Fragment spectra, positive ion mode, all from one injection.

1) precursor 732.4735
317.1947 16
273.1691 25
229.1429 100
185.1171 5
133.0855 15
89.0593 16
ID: Low-mass fragments fit 89.0593 C4H9O2+. Possible markers: 89.0593 (polyethylene glycol unit). No formula scored well. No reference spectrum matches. Eluted at 6.6 min.

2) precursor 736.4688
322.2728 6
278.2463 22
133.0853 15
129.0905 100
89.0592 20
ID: Ion formula probably C33H70NO16+. This ion alone may not settle the call. Eluted at 6.7 min.
Fragment ions: m/z 89.0592 C4H9O2+; m/z 129.0905 C7H13O2+; m/z 278.2463 C18H32NO+; m/z 322.2728 C20H36NO2+

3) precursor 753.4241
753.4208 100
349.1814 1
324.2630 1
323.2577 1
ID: Composition C34H66NaO16+; not identified further. This ion alone may not settle the call. Eluted at 6.7 min.

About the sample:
Source given for the study: environmental samples
Instrument: LTQ Orbitrap Elite
Run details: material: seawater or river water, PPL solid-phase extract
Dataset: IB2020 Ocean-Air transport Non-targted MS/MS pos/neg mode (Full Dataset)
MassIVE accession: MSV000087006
